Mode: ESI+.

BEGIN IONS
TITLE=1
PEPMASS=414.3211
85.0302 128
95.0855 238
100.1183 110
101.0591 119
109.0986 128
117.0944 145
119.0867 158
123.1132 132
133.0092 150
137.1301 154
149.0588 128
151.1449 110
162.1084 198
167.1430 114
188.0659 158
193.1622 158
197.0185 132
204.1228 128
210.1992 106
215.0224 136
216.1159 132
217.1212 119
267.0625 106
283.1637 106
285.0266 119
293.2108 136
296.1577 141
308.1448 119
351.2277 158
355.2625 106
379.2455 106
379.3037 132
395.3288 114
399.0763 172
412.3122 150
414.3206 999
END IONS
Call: Tentative composition C23H44NO5+. This scan alone may not settle the call. Much of the strong signal is not assigned to this ion. Observed at 5.4 min.

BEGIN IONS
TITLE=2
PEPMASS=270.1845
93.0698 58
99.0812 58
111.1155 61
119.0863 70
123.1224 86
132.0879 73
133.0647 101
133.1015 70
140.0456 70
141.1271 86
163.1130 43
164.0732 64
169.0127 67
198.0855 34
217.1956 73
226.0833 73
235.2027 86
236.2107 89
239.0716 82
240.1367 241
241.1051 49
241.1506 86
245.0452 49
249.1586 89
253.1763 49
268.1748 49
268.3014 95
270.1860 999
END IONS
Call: Tentative composition C18H24NO+. Observed at 5.5 min.

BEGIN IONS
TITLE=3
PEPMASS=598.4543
87.0807 151 C5H11O+
99.0803 289 C6H11O+
115.0764 125 C6H11O2+
117.0912 310 C6H13O2+
135.1003 151 C6H15O3+
137.0960 129 C9H13O+
157.1197 711
158.1252 134
159.1361 121
168.0941 146
171.0687 134
175.1359 155
189.1158 129
193.1354 112
211.0718 138
214.0915 125 C6H16NO7+
215.1668 340
233.1684 121
253.1024 121
254.2125 138 C15H28NO2+
263.1614 142 C16H23O3+
279.1396 142
291.2020 159
295.2053 125 C21H27O+
321.1469 146
347.1746 125
399.3097 142
465.2792 138
489.2845 138
525.3011 125
563.3763 168
564.3439 138
581.4267 362 C30H61O10+ (NH3 lost)
582.4431 159
582.5962 116
598.4498 999 precursor
END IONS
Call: Composition C30H64NO10+; not identified further. This ion alone may not settle the call. Observed at 5.9 min.

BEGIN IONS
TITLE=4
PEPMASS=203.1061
159.1163 93 C12H15+ (CO2 lost)
161.0965 999 C11H13O+ (C2H2O lost)
161.1449 111
175.1099 142 C12H15O+ (CO lost)
183.0475 84
203.1051 204 precursor
END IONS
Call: Ion C13H15O2+, likely [M+H]+ of C13H14O2; structure open. Observed at 6.1 min.
Candidates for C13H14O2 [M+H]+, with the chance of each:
octadecanoyl-[ACP], C=C(C)C1Cc2cc(C(C)=O)ccc2O1 (0.30)
CC(=O)c1ccc2c(c1)C=CC(C)(C)O2 (0.08)
CC1=CC2CC3C=CC(=O)C3(C)C2C1=O (0.07)
other (0.55)

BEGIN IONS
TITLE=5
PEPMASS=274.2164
85.1039 119
172.1075 105
184.1028 61
209.1183 98
210.1159 58
212.1418 98 C15H18N+ (C3H10O lost)
213.1579 108
217.1481 102
226.1573 244 C16H20N+ (C2H8O lost)
227.1696 102
228.1720 61
239.1699 88
253.1000 20
254.1951 64
256.1475 71
256.2058 999 C18H26N+ (H2O lost)
256.2665 132
256.9417 44
257.1620 24
257.2077 102
258.2151 88
258.7741 30
274.2201 207
END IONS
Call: Tentative composition C18H28NO+. Observed at 6.1 min.

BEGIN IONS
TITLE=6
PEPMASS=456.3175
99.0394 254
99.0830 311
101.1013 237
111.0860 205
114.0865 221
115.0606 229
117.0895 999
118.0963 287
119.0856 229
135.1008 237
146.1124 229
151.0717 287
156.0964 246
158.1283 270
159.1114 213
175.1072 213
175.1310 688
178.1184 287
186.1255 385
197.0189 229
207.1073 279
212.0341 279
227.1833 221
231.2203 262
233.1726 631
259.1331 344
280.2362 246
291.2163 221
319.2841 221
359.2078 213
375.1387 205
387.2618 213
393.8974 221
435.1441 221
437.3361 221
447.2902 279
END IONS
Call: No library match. Formula: undetermined. Low-mass fragments fit 135.1008 C6H15O3+, 118.0963 C4H12N3O+. Observed at 6.4 min.

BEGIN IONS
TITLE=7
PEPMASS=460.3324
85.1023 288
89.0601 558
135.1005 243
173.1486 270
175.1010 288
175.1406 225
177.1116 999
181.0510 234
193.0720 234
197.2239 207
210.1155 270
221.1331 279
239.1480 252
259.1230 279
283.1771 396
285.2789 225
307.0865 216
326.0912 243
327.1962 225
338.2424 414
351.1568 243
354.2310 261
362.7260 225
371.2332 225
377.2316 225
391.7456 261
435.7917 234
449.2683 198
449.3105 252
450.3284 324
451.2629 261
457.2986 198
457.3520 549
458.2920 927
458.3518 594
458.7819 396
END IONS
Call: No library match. Formula: undetermined. Low-mass fragments fit 135.1005 C6H15O3+, 89.0601 C4H9O2+, 85.1023 C6H13+. Often a marker: 89.0601 (polyethylene glycol unit); isomers are possible. Observed at 7.1 min.

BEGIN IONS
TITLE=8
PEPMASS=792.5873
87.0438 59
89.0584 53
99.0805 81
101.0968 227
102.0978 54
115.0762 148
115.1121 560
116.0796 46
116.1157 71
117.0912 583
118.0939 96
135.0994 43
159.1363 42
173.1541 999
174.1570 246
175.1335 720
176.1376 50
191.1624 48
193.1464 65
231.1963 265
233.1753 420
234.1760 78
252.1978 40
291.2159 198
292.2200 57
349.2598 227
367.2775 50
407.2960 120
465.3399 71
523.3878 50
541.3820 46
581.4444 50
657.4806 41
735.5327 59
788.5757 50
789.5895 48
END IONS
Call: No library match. Formula: undetermined. Low-mass fragments fit 89.0584 C4H9O2+, 87.0438 C4H7O2+. Observed at 7.2 min.

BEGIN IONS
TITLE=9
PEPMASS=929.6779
87.0452 21
99.0807 182 C6H11O+
100.0841 26
101.0961 81 C6H13O+
115.0757 131 C6H11O2+
117.0894 120 C6H13O2+
157.1212 999 C9H17O2+
158.1246 67
159.1339 45
173.1142 40
175.1307 185
176.1373 24
215.1638 443 C12H23O3+
216.1677 39
217.1783 39
231.1635 21
233.1740 169 C12H25O4+
234.1774 23
235.1808 21
273.2051 139 C15H29O4+
274.2081 24
289.1960 25
291.2160 77 C15H31O5+
292.2199 27
305.0786 23
331.2475 51 C18H35O5+
332.2537 25
349.2567 60
389.2856 28
407.3030 63 C21H43O7+
408.2990 21
465.3406 22
523.3777 27
639.4686 39
885.5364 22
929.6701 102 precursor
END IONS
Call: Tentative composition C48H97O16+. Observed at 7.5 min.

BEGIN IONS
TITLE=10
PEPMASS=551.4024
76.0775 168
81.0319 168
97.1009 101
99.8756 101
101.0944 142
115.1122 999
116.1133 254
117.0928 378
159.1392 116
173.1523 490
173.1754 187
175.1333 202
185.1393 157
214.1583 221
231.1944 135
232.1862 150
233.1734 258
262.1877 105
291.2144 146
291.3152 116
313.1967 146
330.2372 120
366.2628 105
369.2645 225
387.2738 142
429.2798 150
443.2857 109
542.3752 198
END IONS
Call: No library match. Formula: undetermined. Low-mass fragments fit 173.1754 C8H21N4+, 117.0928 C6H13O2+, 97.1009 C7H13+, 76.0775 C3H10NO+. Observed at 8.3 min.

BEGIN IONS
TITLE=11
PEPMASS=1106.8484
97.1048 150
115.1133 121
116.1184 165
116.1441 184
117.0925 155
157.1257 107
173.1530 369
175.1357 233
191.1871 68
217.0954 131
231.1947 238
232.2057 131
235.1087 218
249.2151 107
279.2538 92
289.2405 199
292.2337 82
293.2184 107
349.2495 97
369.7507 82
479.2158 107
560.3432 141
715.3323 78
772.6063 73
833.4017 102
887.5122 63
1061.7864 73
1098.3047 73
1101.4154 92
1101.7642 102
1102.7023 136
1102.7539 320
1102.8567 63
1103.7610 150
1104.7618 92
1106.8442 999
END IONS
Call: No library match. Formula: undetermined. Precursor loses C2H7N to 1061.7864. Low-mass fragments fit 116.1441 C7H18N+, 116.1184 C5H14N3+. Observed at 8.4 min.

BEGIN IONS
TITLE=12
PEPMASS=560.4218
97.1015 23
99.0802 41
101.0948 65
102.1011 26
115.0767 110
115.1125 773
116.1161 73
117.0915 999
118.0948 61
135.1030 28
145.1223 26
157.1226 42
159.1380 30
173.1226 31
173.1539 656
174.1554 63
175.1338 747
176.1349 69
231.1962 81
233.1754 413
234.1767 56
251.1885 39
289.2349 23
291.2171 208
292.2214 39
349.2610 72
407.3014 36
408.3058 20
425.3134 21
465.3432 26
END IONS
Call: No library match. Ranked ion formulas (unconfirmed): C30H58NO8+ (84% of fragment height). Observed at 8.5 min.

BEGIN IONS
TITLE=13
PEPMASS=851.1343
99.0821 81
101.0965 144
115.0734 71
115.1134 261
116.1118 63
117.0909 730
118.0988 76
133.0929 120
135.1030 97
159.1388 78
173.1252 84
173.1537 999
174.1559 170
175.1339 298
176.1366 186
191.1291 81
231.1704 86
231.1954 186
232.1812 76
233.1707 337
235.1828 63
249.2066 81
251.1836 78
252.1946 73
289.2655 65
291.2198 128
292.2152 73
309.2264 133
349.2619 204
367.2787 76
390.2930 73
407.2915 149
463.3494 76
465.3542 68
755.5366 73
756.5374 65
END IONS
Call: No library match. Formula: undetermined. Low-mass fragments fit 118.0988 C4H12N3O+, 115.1134 C7H15O+, 99.0821 C6H11O+. Observed at 8.9 min.

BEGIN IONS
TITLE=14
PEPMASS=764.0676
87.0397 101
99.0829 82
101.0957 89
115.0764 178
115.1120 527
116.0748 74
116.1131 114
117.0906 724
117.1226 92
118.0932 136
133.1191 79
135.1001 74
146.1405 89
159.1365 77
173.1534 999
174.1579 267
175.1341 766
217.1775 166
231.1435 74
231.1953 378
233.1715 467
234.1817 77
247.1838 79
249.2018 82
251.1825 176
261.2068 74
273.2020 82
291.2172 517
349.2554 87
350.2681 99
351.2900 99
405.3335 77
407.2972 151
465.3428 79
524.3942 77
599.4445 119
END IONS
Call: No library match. Formula: undetermined. Low-mass fragments fit 146.1405 C5H16N5+, 135.1001 C6H15O3+. Observed at 9.8 min.

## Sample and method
Sample origin: Homo sapiens
Mass spectrometer: maXis
This injection: method: reverse phase C18, positive ESI, Maxis Impact II; clinical group: healthy; time: Week 8; material: skin swab, armpit
Project: Lululemon clothes study
